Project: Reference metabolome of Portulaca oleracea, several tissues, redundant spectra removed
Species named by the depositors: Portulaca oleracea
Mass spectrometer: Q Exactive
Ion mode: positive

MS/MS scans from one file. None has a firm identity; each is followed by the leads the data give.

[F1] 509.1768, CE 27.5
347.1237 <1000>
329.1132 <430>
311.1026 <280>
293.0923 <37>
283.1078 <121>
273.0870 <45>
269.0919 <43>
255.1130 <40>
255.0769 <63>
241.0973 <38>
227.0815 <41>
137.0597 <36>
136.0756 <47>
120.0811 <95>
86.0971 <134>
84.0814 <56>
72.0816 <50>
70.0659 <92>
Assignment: C23H29N2O11+; most likely C23H28N2O11 as [M+H]+. No structure assigned. Confidence 0.73.
Peak assignments: 347.1237: C17H19N2O6+ (loss of C6H10O5) | 329.1132: C17H17N2O5+ (loss of C6H12O6) | 311.1026: C17H15N2O4+ (loss of C6H14O7) | 283.1078: C16H15N2O3+ | 273.0870: C14H13N2O4+ | 269.0919: C15H13N2O3+ | 255.1130: C15H15N2O2+ | 255.0769: C14H11N2O3+ | 227.0815: C13H11N2O2+ | 136.0756: C8H10NO+ | 120.0811: C8H10N+ | 86.0971: C5H12N+ | 84.0814: C5H10N+ | 72.0816: C4H10N+ | 70.0659: C4H8N+

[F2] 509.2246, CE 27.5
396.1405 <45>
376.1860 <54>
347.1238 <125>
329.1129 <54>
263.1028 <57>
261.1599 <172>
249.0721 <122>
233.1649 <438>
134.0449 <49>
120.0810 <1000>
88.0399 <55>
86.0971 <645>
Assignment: Ion formula probably C23H33N4O9+. Confidence 0.58.
Peak assignments: 396.1405: C17H22N3O8+ (loss of C6H11NO) | 376.1860: C19H26N3O5+ (loss of C4H7NO4) | 347.1238: C17H19N2O6+ (loss of C6H14N2O3) | 329.1129: C17H17N2O5+ (loss of C6H16N2O4) | 263.1028: C13H15N2O4+ | 261.1599: C15H21N2O2+ | 249.0721: C8H13N2O7+ | 233.1649: C14H21N2O+ | 134.0449: C4H8NO4+ | 120.0810: C8H10N+ | 88.0399: C3H6NO2+ | 86.0971: C5H12N+

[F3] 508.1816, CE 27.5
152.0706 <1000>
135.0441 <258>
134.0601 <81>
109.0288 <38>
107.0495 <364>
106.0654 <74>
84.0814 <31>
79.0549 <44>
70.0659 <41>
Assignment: Ranked ion formulas (unconfirmed): C24H30NO11+ (74% of fragment height). Top candidate: [M+NH4]+ of C24H26O11. If C24H30NO11+: peaks explained: 152.0706 C8H10NO2+, 135.0441 C8H7O2+, 107.0495 C7H7O+, 79.0549 C6H7+.

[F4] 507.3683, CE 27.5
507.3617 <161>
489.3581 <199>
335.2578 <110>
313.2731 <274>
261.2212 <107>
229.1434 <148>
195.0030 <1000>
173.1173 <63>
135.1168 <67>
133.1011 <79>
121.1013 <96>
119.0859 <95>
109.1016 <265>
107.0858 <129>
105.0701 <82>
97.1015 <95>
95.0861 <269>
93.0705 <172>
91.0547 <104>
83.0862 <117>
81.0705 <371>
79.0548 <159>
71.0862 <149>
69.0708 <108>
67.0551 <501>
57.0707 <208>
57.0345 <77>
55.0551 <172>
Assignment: Ion formula probably C30H51O6+. Confidence 0.69.
Peak assignments: 489.3581: C30H49O5+ (loss of H2O) | 335.2578: C21H35O3+ (loss of C9H16O3) | 261.2212: C18H29O+ | 229.1434: C12H21O4+ | 173.1173: C9H17O3+ | 135.1168: C10H15+ | 133.1011: C10H13+ | 121.1013: C9H13+ | 119.0859: C9H11+ | 109.1016: C8H13+ | 107.0858: C8H11+ | 105.0701: C8H9+ | 97.1015: C7H13+ | 95.0861: C7H11+ | 93.0705: C7H9+ | 91.0547: C7H7+ | 83.0862: C6H11+ | 81.0705: C6H9+ | 79.0548: C6H7+ | 71.0862: C5H11+ | 69.0708: C5H9+ | 67.0551: C5H7+ | 57.0707: C4H9+ | 57.0345: C3H5O+ | 55.0551: C4H7+

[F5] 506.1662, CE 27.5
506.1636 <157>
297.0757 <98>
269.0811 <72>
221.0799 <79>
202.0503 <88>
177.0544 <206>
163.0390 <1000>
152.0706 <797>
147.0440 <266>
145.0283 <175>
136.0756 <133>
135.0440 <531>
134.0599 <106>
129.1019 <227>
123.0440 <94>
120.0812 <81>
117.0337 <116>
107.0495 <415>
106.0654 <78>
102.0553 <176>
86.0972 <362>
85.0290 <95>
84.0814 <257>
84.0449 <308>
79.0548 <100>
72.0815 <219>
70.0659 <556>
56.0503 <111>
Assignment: Small ions: 152.0706 C8H10NO2+, 136.0756 C8H10NO+, 134.0599 C8H8NO+, 129.1019 C6H13N2O+, 123.0440 C7H7O2+, 120.0812 C8H10N+, 107.0495 C7H7O+, 106.0654 C7H8N+, 102.0553 C4H8NO2+, 85.0290 C4H5O2+, 84.0449 C4H6NO+, 79.0548 C6H7+.

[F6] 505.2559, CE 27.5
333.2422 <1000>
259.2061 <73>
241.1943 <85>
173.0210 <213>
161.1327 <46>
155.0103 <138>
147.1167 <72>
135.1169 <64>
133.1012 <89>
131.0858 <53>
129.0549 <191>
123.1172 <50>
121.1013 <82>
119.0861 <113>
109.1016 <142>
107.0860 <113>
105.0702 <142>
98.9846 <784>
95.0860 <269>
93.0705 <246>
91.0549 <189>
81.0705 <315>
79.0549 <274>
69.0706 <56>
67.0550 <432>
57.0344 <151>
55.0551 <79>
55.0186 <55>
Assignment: Likely the lipid LPG 18:4 (C24H41O9P, [M+H]+). Confidence 0.83.
Peak assignments: 333.2422: C21H33O3+ (loss of C3H9O6P) | 259.2061: C18H27O+ | 173.0210: C3H10O6P+ | 161.1327: C12H17+ | 155.0103: C3H8O5P+ | 147.1167: C11H15+ | 135.1169: C10H15+ | 133.1012: C10H13+ | 131.0858: C10H11+ | 129.0549: C6H9O3+ | 123.1172: C9H15+ | 121.1013: C9H13+ | 119.0861: C9H11+ | 109.1016: C8H13+ | 107.0860: C8H11+ | 105.0702: C8H9+ | 98.9846: H4O4P+ | 95.0860: C7H11+ | 93.0705: C7H9+ | 91.0549: C7H7+ | 81.0705: C6H9+ | 79.0549: C6H7+ | 69.0706: C5H9+ | 67.0550: C5H7+ | 57.0344: C3H5O+ | 55.0551: C4H7+ | 55.0186: C3H3O+

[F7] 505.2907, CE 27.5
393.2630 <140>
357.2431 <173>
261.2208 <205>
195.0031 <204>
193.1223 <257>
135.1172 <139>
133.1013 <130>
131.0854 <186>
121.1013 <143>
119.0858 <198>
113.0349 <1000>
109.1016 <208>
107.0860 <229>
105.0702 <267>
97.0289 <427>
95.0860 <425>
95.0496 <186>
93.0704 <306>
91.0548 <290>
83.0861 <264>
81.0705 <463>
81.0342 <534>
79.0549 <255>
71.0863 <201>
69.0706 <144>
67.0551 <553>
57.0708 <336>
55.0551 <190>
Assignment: Tentatively CCC=CCC=CCC=CCCCCCCCC(=O)OCC1OC(n2ccc(=O)[nH]c2=O)C(O)C1O or a related isomer (C27H40N2O7, [M+H]+). Class: Pyrimidine nucleosides. Confidence 0.51.
Peak assignments: 393.2630: C23H37O5+ (loss of C4H4N2O2) | 357.2431: C23H33O3+ (loss of C4H8N2O4) | 261.2208: C18H29O+ | 193.1223: C12H17O2+ | 135.1172: C10H15+ | 133.1013: C10H13+ | 131.0854: C10H11+ | 121.1013: C9H13+ | 119.0858: C9H11+ | 113.0349: C4H5N2O2+ | 109.1016: C8H13+ | 107.0860: C8H11+ | 105.0702: C8H9+ | 97.0289: C5H5O2+ | 95.0860: C7H11+ | 95.0496: C6H7O+ | 93.0704: C7H9+ | 91.0548: C7H7+ | 83.0861: C6H11+ | 81.0705: C6H9+ | 81.0342: C5H5O+ | 79.0549: C6H7+ | 71.0863: C5H11+ | 69.0706: C5H9+ | 67.0551: C5H7+ | 57.0708: C4H9+ | 55.0551: C4H7+
Structure candidates for C27H40N2O7 [M+H]+, most likely first: CCC=CCC=CCC=CCCCCCCCC(=O)OCC1OC(n2ccc(=O)[nH]c2=O)C(O)C1O 0.22 | something else 0.78

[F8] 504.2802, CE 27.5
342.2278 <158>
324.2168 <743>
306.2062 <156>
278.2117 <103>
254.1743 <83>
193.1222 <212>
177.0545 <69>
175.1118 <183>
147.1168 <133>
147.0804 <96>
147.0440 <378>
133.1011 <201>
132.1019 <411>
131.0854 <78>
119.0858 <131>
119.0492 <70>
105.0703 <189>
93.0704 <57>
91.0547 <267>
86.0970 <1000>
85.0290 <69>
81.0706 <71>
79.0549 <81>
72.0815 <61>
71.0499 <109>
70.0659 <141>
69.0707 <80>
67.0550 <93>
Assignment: C24H42NO10+; most likely C24H41NO10 as [M+H]+. No structure assigned. Confidence 0.90.
Peak assignments: 342.2278: C18H32NO5+ (loss of C6H10O5) | 324.2168: C18H30NO4+ (loss of C6H12O6) | 306.2062: C18H28NO3+ (loss of C6H14O7) | 278.2117: C17H28NO2+ | 193.1222: C12H17O2+ | 177.0545: C10H9O3+ | 175.1118: C12H15O+ | 147.1168: C11H15+ | 147.0804: C10H11O+ | 147.0440: C9H7O2+ | 133.1011: C10H13+ | 132.1019: C6H14NO2+ | 131.0854: C10H11+ | 119.0858: C9H11+ | 119.0492: C8H7O+ | 105.0703: C8H9+ | 93.0704: C7H9+ | 91.0547: C7H7+ | 86.0970: C5H12N+ | 85.0290: C4H5O2+ | 81.0706: C6H9+ | 79.0549: C6H7+ | 72.0815: C4H10N+ | 71.0499: C4H7O+ | 70.0659: C4H8N+ | 69.0707: C5H9+ | 67.0550: C5H7+
Structure candidates for C24H41NO10 [M+H]+, most likely first: CCC(C)C(NC(=O)CC1CCC(O)C1CC=CCCOC1OC(CO)C(O)C(O)C1O)C(=O)O 0.23 | something else 0.77

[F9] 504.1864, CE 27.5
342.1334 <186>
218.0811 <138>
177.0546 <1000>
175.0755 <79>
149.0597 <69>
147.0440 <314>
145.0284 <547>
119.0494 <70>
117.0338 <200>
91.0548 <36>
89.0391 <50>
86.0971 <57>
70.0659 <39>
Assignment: Ion formula probably C25H30NO10+. Confidence 0.89.
Peak assignments: 342.1334: C19H20NO5+ (loss of C6H10O5) | 218.0811: C12H12NO3+ | 177.0546: C10H9O3+ | 175.0755: C11H11O2+ | 149.0597: C9H9O2+ | 147.0440: C9H7O2+ | 145.0284: C9H5O2+ | 119.0494: C8H7O+ | 117.0338: C8H5O+ | 89.0391: C7H5+ | 86.0971: C5H12N+

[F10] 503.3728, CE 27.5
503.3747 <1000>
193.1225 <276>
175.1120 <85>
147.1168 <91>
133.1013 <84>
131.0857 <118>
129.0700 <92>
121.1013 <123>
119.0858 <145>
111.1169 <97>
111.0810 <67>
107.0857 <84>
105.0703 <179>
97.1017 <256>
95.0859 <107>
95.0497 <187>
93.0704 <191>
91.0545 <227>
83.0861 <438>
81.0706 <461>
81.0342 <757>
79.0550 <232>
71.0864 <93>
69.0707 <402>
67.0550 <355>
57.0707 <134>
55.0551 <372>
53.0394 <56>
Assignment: Ion formula probably C31H51O5+. Confidence 0.90.
Peak assignments: 503.3747: precursor | 193.1225: C12H17O2+ | 175.1120: C12H15O+ | 147.1168: C11H15+ | 133.1013: C10H13+ | 131.0857: C10H11+ | 129.0700: C10H9+ | 121.1013: C9H13+ | 119.0858: C9H11+ | 111.1169: C8H15+ | 111.0810: C7H11O+ | 107.0857: C8H11+ | 105.0703: C8H9+ | 97.1017: C7H13+ | 95.0859: C7H11+ | 95.0497: C6H7O+ | 93.0704: C7H9+ | 91.0545: C7H7+ | 83.0861: C6H11+ | 81.0706: C6H9+ | 81.0342: C5H5O+ | 79.0550: C6H7+ | 71.0864: C5H11+ | 69.0707: C5H9+ | 67.0550: C5H7+ | 57.0707: C4H9+ | 55.0551: C4H7+ | 53.0394: C4H5+

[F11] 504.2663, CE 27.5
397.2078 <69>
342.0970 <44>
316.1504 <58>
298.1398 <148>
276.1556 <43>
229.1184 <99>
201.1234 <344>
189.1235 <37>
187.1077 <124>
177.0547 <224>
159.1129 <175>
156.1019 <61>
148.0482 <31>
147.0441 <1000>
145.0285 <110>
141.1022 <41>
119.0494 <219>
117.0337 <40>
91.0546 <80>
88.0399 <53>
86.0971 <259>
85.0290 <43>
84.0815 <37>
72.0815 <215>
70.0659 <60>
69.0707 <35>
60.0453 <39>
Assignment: Ion formula probably C21H38N5O9+. Confidence 0.79.
Peak assignments: 397.2078: C18H29N4O6+ (loss of C3H9NO3) | 316.1504: C13H22N3O6+ (loss of C8H16N2O3) | 298.1398: C13H20N3O5+ | 276.1556: C11H22N3O5+ | 229.1184: C10H17N2O4+ | 201.1234: C9H17N2O3+ | 187.1077: C8H15N2O3+ | 177.0547: C10H9O3+ | 159.1129: C7H15N2O2+ | 156.1019: C8H14NO2+ | 147.0441: C9H7O2+ | 145.0285: C9H5O2+ | 141.1022: C7H13N2O+ | 119.0494: C8H7O+ | 117.0337: C8H5O+ | 91.0546: C7H7+ | 88.0399: C3H6NO2+ | 86.0971: C5H12N+ | 85.0290: C4H5O2+ | 72.0815: C4H10N+ | 70.0659: C4H8N+

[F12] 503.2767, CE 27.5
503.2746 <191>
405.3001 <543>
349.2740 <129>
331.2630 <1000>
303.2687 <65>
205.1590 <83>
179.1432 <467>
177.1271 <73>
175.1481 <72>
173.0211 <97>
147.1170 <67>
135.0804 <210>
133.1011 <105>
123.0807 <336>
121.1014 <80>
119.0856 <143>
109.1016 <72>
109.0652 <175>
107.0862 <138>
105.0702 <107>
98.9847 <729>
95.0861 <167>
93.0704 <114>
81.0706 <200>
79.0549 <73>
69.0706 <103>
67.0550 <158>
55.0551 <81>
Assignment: Ion formula probably C25H44O8P+. Confidence 0.56.
Peak assignments: 503.2746: precursor | 405.3001: C25H41O4+ (loss of H3PO4) | 349.2740: C22H37O3+ (loss of C3H7O5P) | 331.2630: C22H35O2+ (loss of C3H9O6P) | 303.2687: C21H35O+ | 205.1590: C14H21O+ | 179.1432: C12H19O+ | 177.1271: C12H17O+ | 175.1481: C13H19+ | 173.0211: C3H10O6P+ | 147.1170: C11H15+ | 135.0804: C9H11O+ | 133.1011: C10H13+ | 123.0807: C8H11O+ | 121.1014: C9H13+ | 119.0856: C9H11+ | 109.1016: C8H13+ | 109.0652: C7H9O+ | 107.0862: C8H11+ | 105.0702: C8H9+ | 98.9847: H4O4P+ | 95.0861: C7H11+ | 93.0704: C7H9+ | 81.0706: C6H9+ | 79.0549: C6H7+ | 69.0706: C5H9+ | 67.0550: C5H7+ | 55.0551: C4H7+

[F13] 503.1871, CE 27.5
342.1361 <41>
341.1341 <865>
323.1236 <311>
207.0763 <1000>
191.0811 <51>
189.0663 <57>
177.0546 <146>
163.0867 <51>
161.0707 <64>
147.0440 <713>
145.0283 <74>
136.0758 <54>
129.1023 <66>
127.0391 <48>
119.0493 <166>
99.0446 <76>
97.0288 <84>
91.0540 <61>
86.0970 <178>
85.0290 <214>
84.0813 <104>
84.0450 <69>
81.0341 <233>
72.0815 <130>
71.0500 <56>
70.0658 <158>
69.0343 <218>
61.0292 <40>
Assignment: Ranked ion formulas (unconfirmed): C21H31N2O12+ (78% of fragment height). If C21H31N2O12+: fragments: 341.1341 C15H21N2O7+, 323.1236 C15H19N2O6+, 207.0763 C10H11N2O3+, 191.0811 C10H11N2O2+, 189.0663 C10H9N2O2+, 177.0546 C10H9O3+, 163.0867 C9H11N2O+, 161.0707 C9H9N2O+, 147.0440 C9H7O2+, 145.0283 C9H5O2+, 136.0758 C8H10NO+, 129.1023 C6H13N2O+, 127.0391 C6H7O3+, 119.0493 C8H7O+, 99.0446 C5H7O2+, 97.0288 C5H5O2+, 91.0540 C7H7+, 86.0970 C5H12N+, 85.0290 C4H5O2+, 84.0813 C5H10N+, 84.0450 C4H6NO+, 81.0341 C5H5O+, 72.0815 C4H10N+, 71.0500 C4H7O+, 70.0658 C4H8N+, 69.0343 C4H5O+, 61.0292 C2H5O2+. Precursor loses C6H10O5 to 341.1341, C6H12O6 to 323.1236.

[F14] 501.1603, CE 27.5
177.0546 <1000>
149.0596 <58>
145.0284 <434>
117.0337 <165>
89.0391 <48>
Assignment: C22H29O13+; most likely C22H30O14 as [M+H-H2O]+. No structure assigned. Class: Cinnamic acids and derivatives. Confidence 0.86.
Peak assignments: 177.0546: C10H9O3+ | 149.0596: C9H9O2+ | 145.0284: C9H5O2+ | 117.0337: C8H5O+ | 89.0391: C7H5+
Structure candidates for C22H30O14 [M+H-H2O]+, most likely first: Sibiricose A5, COc1cc(C=CC(=O)OC2C(O)C(CO)OC2(CO)OC2OC(CO)C(O)C(O)C2O)ccc1O 0.08 | Arillatose B, COc1cc(C=CC(=O)OCC2OC(OC3(CO)OC(CO)C(O)C3O)C(O)C(O)C2O)ccc1O 0.06 | something else 0.86

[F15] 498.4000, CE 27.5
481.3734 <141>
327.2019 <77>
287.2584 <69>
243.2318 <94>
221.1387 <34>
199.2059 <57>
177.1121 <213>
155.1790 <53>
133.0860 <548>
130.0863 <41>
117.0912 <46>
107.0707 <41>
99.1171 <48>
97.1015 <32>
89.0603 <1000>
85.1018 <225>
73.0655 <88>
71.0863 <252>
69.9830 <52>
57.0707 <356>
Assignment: Tentatively CCCCCCCCCCCOCCOCCOCCOCCOCCOCCOCCO or a related isomer (C25H52O8, [M+NH4]+). Class: Organooxygen compounds. Confidence 0.52.
Peak assignments: 481.3734: C25H53O8+ (loss of NH3) | 327.2019: C14H31O8+ (loss of C11H25N) | 243.2318: C15H31O2+ | 199.2059: C13H27O+ | 177.1121: C8H17O4+ | 155.1790: C11H23+ | 133.0860: C6H13O3+ | 117.0912: C6H13O2+ | 107.0707: C4H11O3+ | 99.1171: C7H15+ | 89.0603: C4H9O2+ | 85.1018: C6H13+ | 73.0655: C4H9O+ | 71.0863: C5H11+ | 57.0707: C4H9+
Structure candidates for C25H52O8 [M+NH4]+, most likely first: CCCCCCCCCCOCC(C)OCCOCCOCCOCCOCCOCCO 0.30 | CCCCCCCCCCCOCCOCCOCCOCCOCCOCCOCCO 0.12 | something else 0.58

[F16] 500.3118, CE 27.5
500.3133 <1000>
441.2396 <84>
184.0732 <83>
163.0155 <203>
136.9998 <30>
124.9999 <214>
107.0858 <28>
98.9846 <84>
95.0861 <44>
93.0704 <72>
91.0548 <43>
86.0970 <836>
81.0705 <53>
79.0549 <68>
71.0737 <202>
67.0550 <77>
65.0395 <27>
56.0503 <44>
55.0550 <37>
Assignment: Tentatively the lipid LPC 18:3 (C26H48NO7P, [M+H-H2O]+). Confidence 0.52.
Peak assignments: 500.3133: precursor | 441.2396: C23H38O6P+ (loss of C3H9N) | 184.0732: C5H15NO4P+ | 163.0155: C5H8O4P+ | 124.9999: C2H6O4P+ | 98.9846: H4O4P+ | 95.0861: C7H11+ | 93.0704: C7H9+ | 91.0548: C7H7+ | 86.0970: C5H12N+ | 81.0705: C6H9+ | 79.0549: C6H7+ | 67.0550: C5H7+ | 56.0503: C3H6N+ | 55.0550: C4H7+

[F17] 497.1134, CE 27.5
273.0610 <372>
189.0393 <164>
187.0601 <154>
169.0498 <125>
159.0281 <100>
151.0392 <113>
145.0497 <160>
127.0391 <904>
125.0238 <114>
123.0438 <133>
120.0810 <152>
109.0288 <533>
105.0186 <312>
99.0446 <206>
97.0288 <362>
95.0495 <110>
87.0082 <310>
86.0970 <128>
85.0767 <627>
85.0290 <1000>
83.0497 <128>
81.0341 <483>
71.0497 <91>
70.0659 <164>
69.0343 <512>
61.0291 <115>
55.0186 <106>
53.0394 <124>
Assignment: Small ions: 169.0498 C8H9O4+, 145.0497 C6H9O4+, 127.0391 C6H7O3+, 125.0238 C6H5O3+, 123.0438 C7H7O2+, 120.0810 C8H10N+, 109.0288 C6H5O2+, 105.0186 C3H5O4+, 99.0446 C5H7O2+, 97.0288 C5H5O2+, 95.0495 C6H7O+, 87.0082 C3H3O3+, 86.0970 C5H12N+, 83.0497 C5H7O+, 71.0497 C4H7O+.

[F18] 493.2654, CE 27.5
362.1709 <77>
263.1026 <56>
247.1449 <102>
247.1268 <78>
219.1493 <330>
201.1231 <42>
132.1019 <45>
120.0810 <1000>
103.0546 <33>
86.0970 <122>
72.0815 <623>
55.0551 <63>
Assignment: Tentatively Asp-Leu-Phe-Val, CC(C)CC(NC(=O)C(N)CC(=O)O)C(=O)NC(Cc1ccccc1)C(=O)NC(C(=O)O)C(C)C or a related isomer (C24H36N4O7, [M+H]+). Confidence 0.52.
Peak assignments: 362.1709: C18H24N3O5+ (loss of C6H13NO2) | 263.1026: C13H15N2O4+ | 247.1449: C14H19N2O2+ | 219.1493: C13H19N2O+ | 201.1231: C9H17N2O3+ | 132.1019: C6H14NO2+ | 120.0810: C8H10N+ | 86.0970: C5H12N+ | 72.0815: C4H10N+ | 55.0551: C4H7+

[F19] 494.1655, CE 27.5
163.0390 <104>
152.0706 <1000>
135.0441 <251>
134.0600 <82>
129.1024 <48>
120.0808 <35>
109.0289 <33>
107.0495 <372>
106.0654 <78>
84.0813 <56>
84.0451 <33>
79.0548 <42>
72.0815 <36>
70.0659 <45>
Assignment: Ion formula probably C23H28NO11+. Confidence 0.67.
Peak assignments: 163.0390: C9H7O3+ | 152.0706: C8H10NO2+ | 135.0441: C8H7O2+ | 134.0600: C8H8NO+ | 107.0495: C7H7O+ | 106.0654: C7H8N+ | 84.0813: C5H10N+ | 79.0548: C6H7+ | 70.0659: C4H8N+
